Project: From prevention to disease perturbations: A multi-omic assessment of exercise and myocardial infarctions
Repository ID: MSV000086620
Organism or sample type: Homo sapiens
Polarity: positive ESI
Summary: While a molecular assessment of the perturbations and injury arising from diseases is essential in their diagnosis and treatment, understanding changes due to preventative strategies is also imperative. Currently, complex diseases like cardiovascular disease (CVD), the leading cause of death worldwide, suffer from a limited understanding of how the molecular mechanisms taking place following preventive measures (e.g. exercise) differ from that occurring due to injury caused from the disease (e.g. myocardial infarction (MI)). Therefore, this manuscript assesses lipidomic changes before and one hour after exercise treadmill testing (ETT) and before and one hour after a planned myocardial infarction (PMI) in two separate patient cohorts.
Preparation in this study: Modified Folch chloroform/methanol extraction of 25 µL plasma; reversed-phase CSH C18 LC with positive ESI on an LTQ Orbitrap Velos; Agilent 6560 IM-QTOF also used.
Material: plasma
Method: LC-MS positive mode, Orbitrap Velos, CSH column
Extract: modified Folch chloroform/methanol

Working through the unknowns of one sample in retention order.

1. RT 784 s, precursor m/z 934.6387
149.060 4
163.111 2
219.174 18 C15H23O+
267.122 4
415.175 100 C23H27O7+
471.237 84 C27H35O7+
527.300 95 C31H43O7+
563.227 31
581.238 11 C32H37O10+
583.362 17 C35H51O7+
619.290 23
639.426 11 C39H59O7+
675.352 22
731.414 21
787.476 4
843.542 2
899.604 2
Annotation: Tentatively CC(C)(C)c1cc(CCC(=O)OCC(CO)(COC(=O)CCc2cc(C(C)(C)C)c(O)c(C(C)(C)C)c2)COC(=O)CCc2cc(C(C)(C)C)c(O)c(C(C)(C)C)c2)cc(C(C)(C)C)c1O (C56H84O10, [M+NH4]+).
Structure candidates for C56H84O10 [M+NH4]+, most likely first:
- CC(C)(C)c1cc(CCC(=O)OCC(CO)(COC(=O)CCc2cc(C(C)(C)C)c(O)c(C(C)(C)C)c2)COC(=O)CCc2cc(C(C)(C)C)c(O)c(C(C)(C)C)c2)cc(C(C)(C)C)c1O (0.70)
- other (0.30)

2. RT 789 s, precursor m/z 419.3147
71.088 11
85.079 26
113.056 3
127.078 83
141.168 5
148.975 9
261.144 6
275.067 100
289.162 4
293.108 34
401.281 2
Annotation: Best ion formula, uncertain: C26H43O4+. This scan alone may not settle the call. Some main peaks are unassigned, so the spectrum may be mixed.

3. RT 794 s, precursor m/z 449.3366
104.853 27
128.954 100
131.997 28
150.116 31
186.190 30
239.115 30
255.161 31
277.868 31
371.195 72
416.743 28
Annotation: Best ion formula, uncertain: C26H45N2O4+. This scan alone may not settle the call.

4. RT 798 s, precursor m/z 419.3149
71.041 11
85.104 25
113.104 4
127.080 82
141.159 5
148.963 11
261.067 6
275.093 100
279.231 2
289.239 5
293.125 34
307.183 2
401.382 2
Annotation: Best ion formula, uncertain: C26H43O4+. This scan alone may not settle the call. Some main peaks are unassigned, so the spectrum may be mixed.

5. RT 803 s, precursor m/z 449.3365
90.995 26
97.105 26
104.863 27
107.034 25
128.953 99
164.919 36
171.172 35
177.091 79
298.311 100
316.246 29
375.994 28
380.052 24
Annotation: Best ion formula, uncertain: C26H45N2O4+. This scan alone may not settle the call.

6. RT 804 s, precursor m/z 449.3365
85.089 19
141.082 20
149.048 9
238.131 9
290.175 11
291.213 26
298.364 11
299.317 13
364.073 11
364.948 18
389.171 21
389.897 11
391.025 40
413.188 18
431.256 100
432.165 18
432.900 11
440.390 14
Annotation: Best ion formula, uncertain: C26H45N2O4+. This scan alone may not settle the call. Some main peaks are unassigned, so the spectrum may be mixed.

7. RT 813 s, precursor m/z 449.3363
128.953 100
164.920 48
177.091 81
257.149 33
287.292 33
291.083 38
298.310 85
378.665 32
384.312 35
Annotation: Best ion formula, uncertain: C26H45N2O4+. This scan alone may not settle the call.

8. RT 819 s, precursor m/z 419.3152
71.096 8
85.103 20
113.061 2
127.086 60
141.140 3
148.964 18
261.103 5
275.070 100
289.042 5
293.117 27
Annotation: Best ion formula, uncertain: C26H43O4+. This scan alone may not settle the call. Some main peaks are unassigned, so the spectrum may be mixed.

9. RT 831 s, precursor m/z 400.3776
129.091 29 C7H13O2+
298.310 31 C19H40NO+ loss of C5H10O2
400.378 100 precursor
Annotation: Best ion formula, uncertain: C24H50NO3+.

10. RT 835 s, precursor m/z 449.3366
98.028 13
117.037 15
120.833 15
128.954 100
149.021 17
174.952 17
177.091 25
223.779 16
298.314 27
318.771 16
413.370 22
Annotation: Best ion formula, uncertain: C26H45N2O4+. This scan alone may not settle the call.

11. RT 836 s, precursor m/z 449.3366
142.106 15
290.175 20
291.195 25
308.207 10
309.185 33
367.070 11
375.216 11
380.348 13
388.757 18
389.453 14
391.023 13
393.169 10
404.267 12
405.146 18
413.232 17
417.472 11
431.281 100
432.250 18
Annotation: Best ion formula, uncertain: C26H45N2O4+. This scan alone may not settle the call. Some main peaks are unassigned, so the spectrum may be mixed.

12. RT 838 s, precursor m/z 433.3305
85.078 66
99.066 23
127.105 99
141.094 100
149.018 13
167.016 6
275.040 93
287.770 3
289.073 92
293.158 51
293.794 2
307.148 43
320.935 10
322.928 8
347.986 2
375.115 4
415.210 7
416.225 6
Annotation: Best ion formula, uncertain: C27H45O4+. This scan alone may not settle the call. Some main peaks are unassigned, so the spectrum may be mixed.

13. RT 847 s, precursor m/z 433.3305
98.984 16
149.023 100 C8H5O3+
167.034 3
207.065 8 C11H11O4+
210.951 4
414.290 3
Annotation: Best ion formula, uncertain: C27H45O4+.
Structure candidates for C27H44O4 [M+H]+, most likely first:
- 2-O-decyl 1-O-nonyl benzene-1,2-dicarboxylate, CCCCCCCCCCOC(=O)c1ccccc1C(=O)OCCCCCCCCC (0.16)
- other (0.84)

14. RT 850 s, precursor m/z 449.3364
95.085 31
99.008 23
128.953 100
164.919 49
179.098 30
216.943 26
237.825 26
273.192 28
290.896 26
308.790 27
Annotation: Best ion formula, uncertain: C26H45N2O4+. This scan alone may not settle the call.

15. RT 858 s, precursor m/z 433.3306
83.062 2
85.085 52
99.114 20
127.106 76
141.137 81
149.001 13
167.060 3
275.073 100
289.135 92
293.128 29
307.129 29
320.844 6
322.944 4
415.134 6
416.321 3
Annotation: Best ion formula, uncertain: C27H45O4+. This scan alone may not settle the call. Some main peaks are unassigned, so the spectrum may be mixed.

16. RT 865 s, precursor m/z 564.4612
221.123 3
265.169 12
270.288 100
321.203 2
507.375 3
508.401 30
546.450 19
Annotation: Precursor loses H2O to 546.450, C4H8 to 508.401. No formula scored well. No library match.

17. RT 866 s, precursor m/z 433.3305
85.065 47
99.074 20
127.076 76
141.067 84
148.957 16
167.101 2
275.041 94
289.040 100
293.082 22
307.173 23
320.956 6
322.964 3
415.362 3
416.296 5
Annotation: Best ion formula, uncertain: C27H45O4+. This scan alone may not settle the call. Some main peaks are unassigned, so the spectrum may be mixed.

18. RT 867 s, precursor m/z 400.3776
129.091 29 C7H13O2+
190.143 1
298.310 23 C19H40NO+ loss of C5H10O2
400.378 100 precursor
Annotation: Best ion formula, uncertain: C24H50NO3+.

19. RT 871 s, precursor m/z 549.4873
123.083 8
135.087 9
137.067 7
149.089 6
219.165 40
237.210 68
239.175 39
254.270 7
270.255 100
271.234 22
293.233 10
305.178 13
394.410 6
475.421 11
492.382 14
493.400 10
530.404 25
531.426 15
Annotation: The ion is C35H65O4+. This scan alone may not settle the call.

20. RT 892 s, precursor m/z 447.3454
118.949 8
127.827 9
133.064 12 C9H9O+
149.023 91 C8H5O3+
150.026 34
177.090 73 C11H13O2+
184.073 10 C9H12O4+•
298.310 100
302.276 12
304.194 10
424.933 7
Annotation: Best ion formula, uncertain: C28H47O4+. Class: Benzene and substituted derivatives. This scan alone may not settle the call.

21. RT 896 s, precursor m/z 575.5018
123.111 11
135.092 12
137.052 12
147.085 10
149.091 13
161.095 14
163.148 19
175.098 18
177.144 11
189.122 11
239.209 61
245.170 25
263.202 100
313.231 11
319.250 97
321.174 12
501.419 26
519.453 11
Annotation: Best ion formula, uncertain: C37H67O4+. This scan alone may not settle the call.

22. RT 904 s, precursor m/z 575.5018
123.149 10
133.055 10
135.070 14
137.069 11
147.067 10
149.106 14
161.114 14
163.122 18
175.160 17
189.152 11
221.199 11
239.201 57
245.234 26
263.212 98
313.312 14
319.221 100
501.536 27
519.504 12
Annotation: Best ion formula, uncertain: C37H67O4+. This scan alone may not settle the call. Some main peaks are unassigned, so the spectrum may be mixed.

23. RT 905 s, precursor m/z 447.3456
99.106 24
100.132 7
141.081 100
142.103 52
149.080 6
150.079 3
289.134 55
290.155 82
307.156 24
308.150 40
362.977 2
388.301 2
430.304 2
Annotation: Best ion formula, uncertain: C28H47O4+. This scan alone may not settle the call. Some main peaks are unassigned, so the spectrum may be mixed.

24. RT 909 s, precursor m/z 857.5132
265.062 3
282.988 100
575.496 39
597.472 80
601.216 4
615.517 8 C36H71O7+
797.492 2
839.602 3
Annotation: Best ion formula, uncertain: C43H79NaO13P+. This scan alone may not settle the call.

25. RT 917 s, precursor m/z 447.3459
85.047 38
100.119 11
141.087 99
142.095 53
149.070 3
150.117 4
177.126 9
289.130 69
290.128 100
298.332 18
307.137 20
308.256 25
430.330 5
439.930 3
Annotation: Best ion formula, uncertain: C28H47O4+. This scan alone may not settle the call. Some main peaks are unassigned, so the spectrum may be mixed.
